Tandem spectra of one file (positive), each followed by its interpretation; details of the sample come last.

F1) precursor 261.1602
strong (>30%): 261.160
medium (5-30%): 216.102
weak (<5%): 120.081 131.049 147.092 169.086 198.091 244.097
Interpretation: Tentative composition C15H21N2O2+. This ion alone may not settle the call. Elutes at 3.1 min.

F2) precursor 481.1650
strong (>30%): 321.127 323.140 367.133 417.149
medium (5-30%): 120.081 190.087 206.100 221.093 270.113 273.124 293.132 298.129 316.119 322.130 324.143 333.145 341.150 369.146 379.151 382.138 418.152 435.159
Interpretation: Ranked ion formulas (unconfirmed): C22H29N2O8S+ (100% of fragment height). Mass differences fit CH2O2 to 435.159, CH2O2 + H2O to 417.149. Low-mass fragments fit 120.081 C8H10N+. Elutes at 3.2 min.

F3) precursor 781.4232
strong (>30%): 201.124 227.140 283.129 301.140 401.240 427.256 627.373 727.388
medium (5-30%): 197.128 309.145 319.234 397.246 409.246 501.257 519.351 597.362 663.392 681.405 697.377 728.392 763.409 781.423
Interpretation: No confident match or formula. Elutes at 2.3 min.

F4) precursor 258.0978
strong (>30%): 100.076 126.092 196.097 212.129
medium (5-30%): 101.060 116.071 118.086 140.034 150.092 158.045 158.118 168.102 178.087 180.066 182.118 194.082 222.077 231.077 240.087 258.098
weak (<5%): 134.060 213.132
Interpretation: Fragment formulas: 196.097 C10H14NO3+, 126.092 C7H12NO+, 100.076 C5H10NO+. The ion is C11H16NO6+. Elutes at 2.7 min.

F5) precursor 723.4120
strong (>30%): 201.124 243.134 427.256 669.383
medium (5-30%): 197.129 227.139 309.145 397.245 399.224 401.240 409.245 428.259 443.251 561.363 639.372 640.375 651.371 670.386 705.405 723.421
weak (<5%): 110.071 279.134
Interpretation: Peaks explained: 705.405 C31H57N6O12+, 669.383 C31H53N6O10+, 427.256 C20H35N4O6+, 243.134 C11H19N2O4+, 227.139 C11H19N2O3+, 201.124 C9H17N2O3+. Tentatively CC(=O)N(O)CCCCCNC(=O)CCC(=O)N(O)CCCCCNC(=O)CCC(=O)N(O)CCCCCNCC1(O)OC(CO)C(O)C1O or a related isomer (C31H58N6O13, [M+H]+). Likely class: Organooxygen compounds. Elutes at 2.4 min.
Chance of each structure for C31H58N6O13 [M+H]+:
39% CC(=O)N(O)CCCCCNC(=O)CCC(=O)N(O)CCCCCNC(=O)CCC(=O)N(O)CCCCCNCC1(O)OC(CO)C(O)C1O
61% none of these

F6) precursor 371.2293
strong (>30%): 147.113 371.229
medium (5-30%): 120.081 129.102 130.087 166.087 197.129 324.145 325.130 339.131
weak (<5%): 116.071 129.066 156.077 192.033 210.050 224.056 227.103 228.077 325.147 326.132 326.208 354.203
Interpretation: Main product ions: 147.113 C6H15N2O2+, 130.087 C6H12NO2+. C17H31N4O5+; most likely C17H30N4O5 as [M+H]+. No structure assigned. Elutes at 0.7 min.
Chance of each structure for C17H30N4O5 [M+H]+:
23% Pyroglutamylisoleucyllysine, CCC(C)C(NC(=O)C1CCC(=O)N1)C(=O)NC(CCCCN)C(=O)O
18% PyroGlu-Leu-Lys, CC(C)CC(NC(=O)C1CCC(=O)N1)C(=O)NC(CCCCN)C(=O)O
59% none of these

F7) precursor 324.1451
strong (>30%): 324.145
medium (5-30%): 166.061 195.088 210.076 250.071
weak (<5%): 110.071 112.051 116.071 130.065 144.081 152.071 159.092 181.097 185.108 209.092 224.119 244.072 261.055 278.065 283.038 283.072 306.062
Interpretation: Mass differences fit C6H12O6 to 144.081. Low-mass fragments fit 159.092 C10H11N2+, 144.081 C10H10N+, 116.071 C5H10NO2+, 112.051 C4H6N3O+, 110.071 C5H8N3+. Commonly read as 159.092 (tryptophan immonium), though other structures fit. Elutes at 1.0 min.

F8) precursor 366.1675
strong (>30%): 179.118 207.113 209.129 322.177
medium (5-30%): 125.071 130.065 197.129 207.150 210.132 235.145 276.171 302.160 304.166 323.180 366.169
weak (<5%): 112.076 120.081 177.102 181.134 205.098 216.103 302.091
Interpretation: Assigned ions: 322.177 C16H24N3O4+, 304.166 C16H22N3O3+, 276.171 C15H22N3O2+, 209.129 C11H17N2O2+, 207.113 C11H15N2O2+, 179.118 C10H15N2O+. C17H24N3O6+; most likely C17H23N3O6 as [M+H]+. No structure assigned. Likely class: Carboxylic acids and derivatives. Elutes at 2.7 min.

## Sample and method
Source: Streptomyces sp. OV198
Mass spectrometer: Q Exactive
Preparation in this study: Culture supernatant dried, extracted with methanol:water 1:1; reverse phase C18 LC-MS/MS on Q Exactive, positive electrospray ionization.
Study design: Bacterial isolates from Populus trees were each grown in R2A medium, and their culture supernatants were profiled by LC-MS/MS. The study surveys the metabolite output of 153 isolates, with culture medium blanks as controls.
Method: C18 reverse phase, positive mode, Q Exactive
Material: culture supernatant
Extract: methanol-water (1:1)
Medium: R2A
Strain: Streptomyces sp. OV198
Study: Populus trees 153 microbial isolates
Keywords: Populus tree, Plant-microbiome
Repository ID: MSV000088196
